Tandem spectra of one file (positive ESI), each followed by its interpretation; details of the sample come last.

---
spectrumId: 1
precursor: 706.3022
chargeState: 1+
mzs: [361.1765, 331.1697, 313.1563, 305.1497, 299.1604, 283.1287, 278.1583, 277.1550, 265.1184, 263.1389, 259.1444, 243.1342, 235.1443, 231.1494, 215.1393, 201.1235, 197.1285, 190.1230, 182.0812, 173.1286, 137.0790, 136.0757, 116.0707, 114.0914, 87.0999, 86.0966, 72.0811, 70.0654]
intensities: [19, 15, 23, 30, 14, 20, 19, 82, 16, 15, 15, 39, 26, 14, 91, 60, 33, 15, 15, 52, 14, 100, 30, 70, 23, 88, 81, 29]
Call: By mass alone: 173.1286 C8H17N2O2+, 136.0757 C8H10NO+, 116.0707 C5H10NO2+, 114.0914 C6H12NO+, 86.0966 C5H12N+, 72.0811 C4H10N+, 70.0654 C4H8N+. RT = 80 s

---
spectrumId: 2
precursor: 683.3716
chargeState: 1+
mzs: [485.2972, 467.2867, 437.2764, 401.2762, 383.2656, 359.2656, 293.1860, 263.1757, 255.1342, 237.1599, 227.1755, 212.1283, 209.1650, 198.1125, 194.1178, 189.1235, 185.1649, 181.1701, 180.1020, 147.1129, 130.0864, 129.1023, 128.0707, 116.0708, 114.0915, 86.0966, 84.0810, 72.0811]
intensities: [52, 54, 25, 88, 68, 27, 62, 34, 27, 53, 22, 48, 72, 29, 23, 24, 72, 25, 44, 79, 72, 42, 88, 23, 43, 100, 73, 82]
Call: Mass differences fit C12H20O10 to 359.2656. Tentative formulas, best first: C29H55N4O14+ 0.56. If C29H55N4O14+: fragments: 467.2867 C22H43O10+, 401.2762 C19H37N4O5+, 383.2656 C19H35N4O4+, 359.2656 C17H35N4O4+, 293.1860 C16H25N2O3+, 263.1757 C15H23N2O2+, 255.1342 C12H19N2O4+, 237.1599 C13H21N2O2+, 227.1755 C12H23N2O2+, 212.1283 C11H18NO3+, 209.1650 C12H21N2O+, 198.1125 C10H16NO3+, 194.1178 C11H16NO2+, 189.1235 C8H17N2O3+, 185.1649 C10H21N2O+, 181.1701 C11H21N2+, 180.1020 C10H14NO2+, 147.1129 C6H15N2O2+, 130.0864 C6H12NO2+, 129.1023 C6H13N2O+, 128.0707 C6H10NO2+, 116.0708 C5H10NO2+, 114.0915 C6H12NO+, 86.0966 C5H12N+, 84.0810 C5H10N+, 72.0811 C4H10N+. RT = 81 s

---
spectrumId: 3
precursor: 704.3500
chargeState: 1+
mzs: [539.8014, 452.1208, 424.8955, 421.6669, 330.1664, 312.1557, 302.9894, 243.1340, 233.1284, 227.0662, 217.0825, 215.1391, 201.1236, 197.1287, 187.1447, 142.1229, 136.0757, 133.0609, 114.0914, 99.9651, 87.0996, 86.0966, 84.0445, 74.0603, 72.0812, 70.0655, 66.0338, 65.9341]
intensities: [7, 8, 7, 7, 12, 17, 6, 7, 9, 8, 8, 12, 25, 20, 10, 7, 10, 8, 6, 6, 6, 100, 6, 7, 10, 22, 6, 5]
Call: By mass alone: 142.1229 C8H16NO+, 136.0757 C8H10NO+, 114.0914 C6H12NO+, 86.0966 C5H12N+, 84.0445 C4H6NO+, 74.0603 C3H8NO+, 72.0812 C4H10N+, 70.0655 C4H8N+, 66.0338 C4H4N+. RT = 107 s

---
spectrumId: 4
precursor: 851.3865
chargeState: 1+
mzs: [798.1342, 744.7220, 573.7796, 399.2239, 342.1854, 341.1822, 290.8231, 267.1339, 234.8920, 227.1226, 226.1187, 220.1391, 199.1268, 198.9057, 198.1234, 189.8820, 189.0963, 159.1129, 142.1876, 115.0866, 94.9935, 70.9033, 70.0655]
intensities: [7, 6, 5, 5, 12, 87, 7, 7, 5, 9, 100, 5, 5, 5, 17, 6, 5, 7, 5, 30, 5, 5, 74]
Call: By mass alone: 159.1129 C7H15N2O2+, 115.0866 C5H11N2O+, 70.0655 C4H8N+. RT = 122 s

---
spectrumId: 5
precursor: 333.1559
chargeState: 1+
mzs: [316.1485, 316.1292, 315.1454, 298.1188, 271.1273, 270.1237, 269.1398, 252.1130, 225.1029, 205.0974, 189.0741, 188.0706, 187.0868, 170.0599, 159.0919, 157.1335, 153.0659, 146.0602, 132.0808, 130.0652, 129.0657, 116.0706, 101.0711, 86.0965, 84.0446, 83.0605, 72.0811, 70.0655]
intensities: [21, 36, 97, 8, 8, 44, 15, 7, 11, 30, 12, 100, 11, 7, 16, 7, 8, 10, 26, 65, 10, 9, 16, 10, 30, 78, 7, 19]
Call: Tentatively Glutaminyl-tryptophan, NC(=O)CCC(N)C(=O)NC(Cc1c[nH]c2ccccc12)C(=O)O or a related isomer (C16H20N4O4, [M+H]+). Likely class: Carboxylic acids and derivatives. Estimated probability 0.64. RT = 77 s.
Ranked candidates for C16H20N4O4 [M+H]+: 64% Glutaminyl-tryptophan, NC(=O)CCC(N)C(=O)NC(Cc1c[nH]c2ccccc12)C(=O)O; 4% NC(=O)C(N)CCC(=O)NC(Cc1c[nH]c2ccccc12)C(=O)O; 32% something else
Annotated peaks: m/z 70.0655 C4H8N+; m/z 72.0811 C4H10N+; m/z 83.0605 C4H7N2+; m/z 84.0446 C4H6NO+; m/z 86.0965 C5H12N+; m/z 101.0711 C4H9N2O+; m/z 116.0706 C5H10NO2+; m/z 129.0657 C5H9N2O2+; m/z 130.0652 C9H8N+; m/z 132.0808 C9H10N+; m/z 146.0602 C9H8NO+ (C7H13N3O3 lost); m/z 153.0659 C7H9N2O2+ (C9H12N2O2 lost); m/z 157.1335 C8H17N2O+ (C8H4N2O3 lost); m/z 159.0919 C10H11N2+ (C6H10N2O4 lost); m/z 170.0599 C11H8NO+ (C5H13N3O3 lost); m/z 187.0868 C11H11N2O+ (C5H10N2O3 lost); m/z 188.0706 C11H10NO2+ (C5H11N3O2 lost); m/z 205.0974 C11H13N2O2+ (C5H8N2O2 lost); m/z 225.1029 C14H13N2O+ (C2H8N2O3 lost); m/z 252.1130 C15H14N3O+ (CH7NO3 lost); m/z 269.1398 C15H17N4O+ (CH2O2 + H2O lost); m/z 270.1237 C15H16N3O2+ (CH5NO2 lost); m/z 298.1188 C16H16N3O3+ (H2O + NH3 lost); m/z 315.1454 C16H19N4O3+ (H2O lost); m/z 316.1292 C16H18N3O4+ (NH3 lost)

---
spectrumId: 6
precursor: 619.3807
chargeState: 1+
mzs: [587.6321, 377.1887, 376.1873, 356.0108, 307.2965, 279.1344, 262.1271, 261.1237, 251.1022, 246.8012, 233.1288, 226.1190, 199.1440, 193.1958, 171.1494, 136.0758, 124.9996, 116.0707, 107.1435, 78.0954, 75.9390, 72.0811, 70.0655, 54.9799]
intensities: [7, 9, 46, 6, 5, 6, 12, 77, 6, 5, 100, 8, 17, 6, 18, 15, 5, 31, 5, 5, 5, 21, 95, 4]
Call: By mass alone: 171.1494 C9H19N2O+, 136.0758 C8H10NO+, 116.0707 C5H10NO2+, 72.0811 C4H10N+, 70.0655 C4H8N+. RT = 123 s

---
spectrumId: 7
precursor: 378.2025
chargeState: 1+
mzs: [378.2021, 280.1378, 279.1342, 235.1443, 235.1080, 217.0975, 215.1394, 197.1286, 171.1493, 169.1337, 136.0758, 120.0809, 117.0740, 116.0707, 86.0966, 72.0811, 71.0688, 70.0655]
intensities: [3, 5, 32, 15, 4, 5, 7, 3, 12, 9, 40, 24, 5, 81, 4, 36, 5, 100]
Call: Tentative formulas, best first: C19H28N3O5+ 0.50. If right, neutral C19H27N3O5, [M+H]+. If C19H28N3O5+: peaks explained: 279.1342 C14H19N2O4+, 235.1443 C13H19N2O2+, 217.0975 C12H13N2O2+, 215.1394 C10H19N2O3+, 171.1493 C9H19N2O+, 169.1337 C9H17N2O+, 136.0758 C8H10NO+, 120.0809 C8H10N+, 116.0707 C5H10NO2+, 72.0811 C4H10N+, 70.0655 C4H8N+. RT = 78 s

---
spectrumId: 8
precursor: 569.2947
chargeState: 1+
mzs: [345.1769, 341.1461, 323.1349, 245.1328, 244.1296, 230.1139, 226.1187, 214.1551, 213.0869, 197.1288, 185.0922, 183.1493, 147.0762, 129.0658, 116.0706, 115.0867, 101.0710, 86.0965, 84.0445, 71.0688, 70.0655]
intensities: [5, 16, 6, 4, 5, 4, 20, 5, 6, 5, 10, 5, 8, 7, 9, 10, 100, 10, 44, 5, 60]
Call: By mass alone: 147.0762 C5H11N2O3+, 129.0658 C5H9N2O2+, 116.0706 C5H10NO2+, 115.0867 C5H11N2O+, 101.0710 C4H9N2O+, 86.0965 C5H12N+, 84.0445 C4H6NO+, 70.0655 C4H8N+. Tentative formulas, best first: C28H42N4NaO7+ 0.10. RT = 128 s

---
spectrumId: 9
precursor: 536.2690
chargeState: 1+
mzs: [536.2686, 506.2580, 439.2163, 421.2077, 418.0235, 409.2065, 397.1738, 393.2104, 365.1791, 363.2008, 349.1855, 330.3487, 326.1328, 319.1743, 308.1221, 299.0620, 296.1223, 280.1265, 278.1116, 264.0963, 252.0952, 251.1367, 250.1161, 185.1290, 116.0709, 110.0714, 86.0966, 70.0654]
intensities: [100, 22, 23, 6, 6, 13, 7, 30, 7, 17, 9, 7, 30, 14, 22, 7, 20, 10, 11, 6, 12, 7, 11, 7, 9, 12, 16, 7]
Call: C23H39N5NaO8+; most likely C23H39N5O8 as [M+Na]+. No structure assigned. Likely class: Polypeptides. Another ion of the same compound would help confirm this. Estimated probability 0.90. RT = 83 s.
Annotated peaks: m/z 70.0654 C4H8N+; m/z 86.0966 C5H12N+; m/z 110.0714 C5H8N3+; m/z 116.0709 C5H10NO2+; m/z 185.1290 C9H17N2O2+; m/z 250.1161 C10H17N3NaO3+; m/z 251.1367 C11H20N2NaO3+; m/z 252.0952 C9H15N3NaO4+; m/z 264.0963 C10H15N3NaO4+; m/z 278.1116 C11H17N3NaO4+; m/z 280.1265 C11H19N3NaO4+; m/z 296.1223 C11H19N3NaO5+; m/z 299.0620 C10H11N4O7+; m/z 308.1221 C12H19N3NaO5+; m/z 319.1743 C14H24N4NaO3+; m/z 326.1328 C12H21N3NaO6+; m/z 365.1791 C15H26N4NaO5+ (C8H13NO3 lost); m/z 393.2104 C17H30N4NaO5+ (C6H9NO3 lost); m/z 409.2065 C17H30N4NaO6+ (C6H9NO2 lost); m/z 421.2077 C20H29N4O6+ (C3H10NNaO2 lost); m/z 439.2163 C18H32N4NaO7+ (C5H7NO lost); m/z 506.2580 C22H37N5NaO7+ (CH2O lost); m/z 536.2686 precursor

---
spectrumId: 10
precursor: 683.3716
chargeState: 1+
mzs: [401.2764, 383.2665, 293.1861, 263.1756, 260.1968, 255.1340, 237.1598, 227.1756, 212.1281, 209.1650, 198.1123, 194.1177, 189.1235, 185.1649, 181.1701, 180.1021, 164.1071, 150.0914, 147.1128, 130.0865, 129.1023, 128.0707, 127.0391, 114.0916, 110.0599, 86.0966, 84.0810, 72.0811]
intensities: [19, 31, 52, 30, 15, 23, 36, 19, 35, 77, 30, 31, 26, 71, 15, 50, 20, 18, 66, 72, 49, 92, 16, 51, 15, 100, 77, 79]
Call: Tentative formulas, best first: C29H55N4O14+ 0.55. If C29H55N4O14+: fragments: 401.2764 C19H37N4O5+, 383.2665 C19H35N4O4+, 293.1861 C16H25N2O3+, 263.1756 C15H23N2O2+, 260.1968 C12H26N3O3+, 255.1340 C12H19N2O4+, 237.1598 C13H21N2O2+, 227.1756 C12H23N2O2+, 212.1281 C11H18NO3+, 209.1650 C12H21N2O+, 198.1123 C10H16NO3+, 194.1177 C11H16NO2+, 189.1235 C8H17N2O3+, 185.1649 C10H21N2O+, 181.1701 C11H21N2+, 180.1021 C10H14NO2+, 164.1071 C10H14NO+, 150.0914 C9H12NO+, 147.1128 C6H15N2O2+, 130.0865 C6H12NO2+, 129.1023 C6H13N2O+, 128.0707 C6H10NO2+, 127.0391 C6H7O3+, 114.0916 C6H12NO+, 110.0599 C6H8NO+, 86.0966 C5H12N+, 84.0810 C5H10N+, 72.0811 C4H10N+. RT = 114 s

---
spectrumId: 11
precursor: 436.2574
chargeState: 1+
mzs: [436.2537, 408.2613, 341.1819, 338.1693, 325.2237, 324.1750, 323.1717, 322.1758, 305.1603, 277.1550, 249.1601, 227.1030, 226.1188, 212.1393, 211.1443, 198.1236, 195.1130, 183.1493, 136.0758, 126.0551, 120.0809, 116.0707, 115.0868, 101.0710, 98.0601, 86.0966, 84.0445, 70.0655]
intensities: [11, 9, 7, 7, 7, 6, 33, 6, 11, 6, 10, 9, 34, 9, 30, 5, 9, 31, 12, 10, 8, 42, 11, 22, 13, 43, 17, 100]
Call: By mass alone: 136.0758 C8H10NO+, 126.0551 C6H8NO2+, 120.0809 C8H10N+, 116.0707 C5H10NO2+, 115.0868 C5H11N2O+, 101.0710 C4H9N2O+, 98.0601 C5H8NO+, 86.0966 C5H12N+, 84.0445 C4H6NO+, 70.0655 C4H8N+. RT = 81 s

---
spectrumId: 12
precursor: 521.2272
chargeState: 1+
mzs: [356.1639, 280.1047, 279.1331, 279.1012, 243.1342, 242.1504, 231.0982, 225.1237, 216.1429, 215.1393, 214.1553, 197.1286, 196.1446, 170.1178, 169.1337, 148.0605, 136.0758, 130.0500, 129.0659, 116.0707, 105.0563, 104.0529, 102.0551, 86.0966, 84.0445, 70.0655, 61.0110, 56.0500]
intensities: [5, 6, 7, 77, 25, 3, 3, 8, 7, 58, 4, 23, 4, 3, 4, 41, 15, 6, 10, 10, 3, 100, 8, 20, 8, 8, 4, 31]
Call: By mass alone: 148.0605 C5H10NO4+, 136.0758 C8H10NO+, 130.0500 C5H8NO3+, 129.0659 C5H9N2O2+, 116.0707 C5H10NO2+, 102.0551 C4H8NO2+, 86.0966 C5H12N+, 84.0445 C4H6NO+, 70.0655 C4H8N+, 56.0500 C3H6N+. RT = 78 s

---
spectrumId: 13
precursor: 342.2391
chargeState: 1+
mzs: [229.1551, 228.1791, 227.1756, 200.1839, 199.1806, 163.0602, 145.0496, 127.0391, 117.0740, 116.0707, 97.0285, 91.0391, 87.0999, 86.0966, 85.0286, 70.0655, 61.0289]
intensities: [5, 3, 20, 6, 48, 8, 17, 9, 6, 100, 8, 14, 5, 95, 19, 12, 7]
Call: Tentatively Ile-Ile-Pro, CCC(C)C(N)C(=O)NC(C(=O)N1CCCC1C(=O)O)C(C)CC or a related isomer (C17H31N3O4, [M+H]+). Estimated probability 0.52. RT = 82 s.
Ranked candidates for C17H31N3O4 [M+H]+: 25% Ile-Ile-Pro, CCC(C)C(N)C(=O)NC(C(=O)N1CCCC1C(=O)O)C(C)CC; 8% Ile-Leu-Pro, CCC(C)C(N)C(=O)NC(CC(C)C)C(=O)N1CCCC1C(=O)O; 5% Leu-Ile-Pro, CCC(C)C(NC(=O)C(N)CC(C)C)C(=O)N1CCCC1C(=O)O; 5% Leu-Leu-Pro, CC(C)CC(N)C(=O)NC(CC(C)C)C(=O)N1CCCC1C(=O)O; 57% something else
Annotated peaks: m/z 61.0289 C2H5O2+; m/z 70.0655 C4H8N+; m/z 85.0286 C4H5O2+; m/z 86.0966 C5H12N+; m/z 91.0391 C3H7O3+; m/z 97.0285 C5H5O2+; m/z 116.0707 C5H10NO2+; m/z 127.0391 C6H7O3+; m/z 145.0496 C6H9O4+ (C11H23N3 lost); m/z 199.1806 C11H23N2O+ (C6H9NO3 lost); m/z 227.1756 C12H23N2O2+ (C5H9NO2 lost); m/z 229.1551 C11H21N2O3+ (C6H11NO lost)

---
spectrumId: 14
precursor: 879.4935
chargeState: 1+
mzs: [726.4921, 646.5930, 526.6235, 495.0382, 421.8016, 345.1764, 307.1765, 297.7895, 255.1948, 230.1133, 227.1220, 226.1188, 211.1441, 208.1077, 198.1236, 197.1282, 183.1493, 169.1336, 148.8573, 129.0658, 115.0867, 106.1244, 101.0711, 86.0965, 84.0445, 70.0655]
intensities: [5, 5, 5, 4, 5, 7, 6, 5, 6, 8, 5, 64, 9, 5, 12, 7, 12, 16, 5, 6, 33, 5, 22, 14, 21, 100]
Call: By mass alone: 169.1336 C9H17N2O+, 129.0658 C5H9N2O2+, 115.0867 C5H11N2O+, 101.0711 C4H9N2O+, 86.0965 C5H12N+, 84.0445 C4H6NO+, 70.0655 C4H8N+. RT = 85 s

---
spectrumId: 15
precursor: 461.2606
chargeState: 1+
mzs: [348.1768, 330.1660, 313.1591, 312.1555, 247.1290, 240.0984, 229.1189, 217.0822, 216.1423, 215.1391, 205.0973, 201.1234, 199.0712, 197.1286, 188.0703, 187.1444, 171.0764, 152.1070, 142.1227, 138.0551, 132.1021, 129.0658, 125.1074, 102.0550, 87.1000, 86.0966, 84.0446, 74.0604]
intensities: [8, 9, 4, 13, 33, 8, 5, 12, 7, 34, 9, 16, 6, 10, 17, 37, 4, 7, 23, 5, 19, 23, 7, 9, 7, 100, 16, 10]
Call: Best ion formula, uncertain: C20H37N4O8+. The call may need more than this one scan. Estimated probability 0.53. RT = 118 s.
Annotated peaks: m/z 74.0604 C3H8NO+; m/z 84.0446 C4H6NO+; m/z 86.0966 C5H12N+; m/z 102.0550 C4H8NO2+; m/z 125.1074 C7H13N2+; m/z 129.0658 C5H9N2O2+; m/z 132.1021 C6H14NO2+; m/z 138.0551 C7H8NO2+; m/z 142.1227 C8H16NO+; m/z 152.1070 C9H14NO+; m/z 171.0764 C7H11N2O3+; m/z 187.1444 C9H19N2O2+; m/z 188.0703 C11H10NO2+; m/z 197.1286 C10H17N2O2+; m/z 199.0712 C8H11N2O4+; m/z 201.1234 C9H17N2O3+; m/z 205.0973 C11H13N2O2+; m/z 215.1391 C10H19N2O3+; m/z 217.0822 C8H13N2O5+; m/z 229.1189 C10H17N2O4+; m/z 240.0984 C10H14N3O4+; m/z 247.1290 C10H19N2O5+; m/z 312.1555 C14H22N3O5+ (C6H15NO3 lost); m/z 330.1660 C14H24N3O6+ (C6H13NO2 lost); m/z 348.1768 C14H26N3O7+ (C6H11NO lost)

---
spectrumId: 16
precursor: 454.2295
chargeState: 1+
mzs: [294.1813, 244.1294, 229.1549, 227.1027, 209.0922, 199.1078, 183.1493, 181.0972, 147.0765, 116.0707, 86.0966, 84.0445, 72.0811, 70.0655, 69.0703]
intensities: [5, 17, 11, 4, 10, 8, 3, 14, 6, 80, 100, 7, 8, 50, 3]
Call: By mass alone: 147.0765 C5H11N2O3+, 116.0707 C5H10NO2+, 86.0966 C5H12N+, 84.0445 C4H6NO+, 72.0811 C4H10N+, 70.0655 C4H8N+. RT = 77 s

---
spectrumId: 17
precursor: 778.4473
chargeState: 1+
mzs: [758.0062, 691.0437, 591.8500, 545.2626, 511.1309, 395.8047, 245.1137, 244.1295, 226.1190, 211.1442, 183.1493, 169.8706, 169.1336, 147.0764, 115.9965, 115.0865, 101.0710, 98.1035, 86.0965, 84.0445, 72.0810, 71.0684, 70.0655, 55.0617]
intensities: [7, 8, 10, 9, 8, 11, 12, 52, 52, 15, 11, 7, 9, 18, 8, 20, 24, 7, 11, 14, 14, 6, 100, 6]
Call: By mass alone: 169.1336 C9H17N2O+, 147.0764 C5H11N2O3+, 115.0865 C5H11N2O+, 101.0710 C4H9N2O+, 86.0965 C5H12N+, 84.0445 C4H6NO+, 72.0810 C4H10N+, 70.0655 C4H8N+. RT = 125 s

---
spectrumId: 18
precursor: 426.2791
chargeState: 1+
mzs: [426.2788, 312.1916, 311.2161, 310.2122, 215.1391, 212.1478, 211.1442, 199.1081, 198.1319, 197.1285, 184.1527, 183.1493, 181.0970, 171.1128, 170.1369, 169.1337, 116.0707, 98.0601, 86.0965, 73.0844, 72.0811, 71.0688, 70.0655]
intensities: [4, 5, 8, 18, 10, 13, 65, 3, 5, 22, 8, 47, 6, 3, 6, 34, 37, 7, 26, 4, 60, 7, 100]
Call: By mass alone: 169.1337 C9H17N2O+, 116.0707 C5H10NO2+, 98.0601 C5H8NO+, 86.0965 C5H12N+, 72.0811 C4H10N+, 70.0655 C4H8N+. Tentative formulas, best first: C22H40N3O3S+ 0.48. RT = 128 s

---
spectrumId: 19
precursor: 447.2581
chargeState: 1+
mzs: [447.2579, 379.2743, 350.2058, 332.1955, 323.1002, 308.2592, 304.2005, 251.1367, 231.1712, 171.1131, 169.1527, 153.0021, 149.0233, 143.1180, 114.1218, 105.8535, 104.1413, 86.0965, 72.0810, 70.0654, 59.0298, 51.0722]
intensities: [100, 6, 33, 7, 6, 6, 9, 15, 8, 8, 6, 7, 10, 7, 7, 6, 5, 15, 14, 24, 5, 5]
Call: By mass alone: 171.1131 C8H15N2O2+, 143.1180 C7H15N2O+, 86.0965 C5H12N+, 72.0810 C4H10N+, 70.0654 C4H8N+. RT = 126 s

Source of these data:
Organism: Homo sapiens
Acquired on: Q Exactive
Run details: material: human milk
